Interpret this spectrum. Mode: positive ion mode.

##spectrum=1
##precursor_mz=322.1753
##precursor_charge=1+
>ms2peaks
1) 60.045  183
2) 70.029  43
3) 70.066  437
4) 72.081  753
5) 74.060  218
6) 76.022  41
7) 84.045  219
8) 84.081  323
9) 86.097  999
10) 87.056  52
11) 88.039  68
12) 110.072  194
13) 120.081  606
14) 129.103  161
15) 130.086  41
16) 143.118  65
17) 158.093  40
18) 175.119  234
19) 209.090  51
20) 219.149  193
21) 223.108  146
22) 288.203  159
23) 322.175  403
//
Tentative composition C14H25N3NaO4+. This scan alone may not settle the call. Estimated probability 0.70. RT = 1.0 min.
Assigned peaks: 322.175 C14H25N3NaO4+ precursor | 223.108 C11H15N2O3+ (C3H10NNaO lost) | 219.149 C13H19N2O+ (CH6NNaO3 lost) | 209.090 C8H14N2NaO3+ (C6H11NO lost) | 158.093 C6H12N3O2+ (C8H13NaO2 lost) | 143.118 C7H15N2O+ (C7H10NNaO3 lost) | 130.086 C6H12NO2+ (C8H13N2NaO2 lost) | 120.081 C8H10N+ | 110.072 C5H8N3+ | 88.039 C3H6NO2+ | 87.056 C3H7N2O+ | 86.097 C5H12N+ | 84.081 C5H10N+ | 84.045 C4H6NO+ | 74.060 C3H8NO+ | 72.081 C4H10N+ | 70.066 C4H8N+ | 70.029 C3H4NO+ | 60.045 C2H6NO+
Candidates for C14H25N3O4 [M+Na]+, with the chance of each: 14% Leu-Ala-Pro, CC(C)CC(N)C(=O)NC(C)C(=O)N1CCCC1C(=O)O | 6% Ile-Ala-Pro, CCC(C)C(N)C(=O)NC(C)C(=O)N1CCCC1C(=O)O | 80% other

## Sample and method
Organism or sample type: Mus musculus
Acquired on: Q Exactive
Method: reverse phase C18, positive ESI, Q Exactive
Material: duodenum
Extract: methanol-water (1:1)
Data set: ABX 3D Mouse Plates 1-16
Keywords: 3DMouse
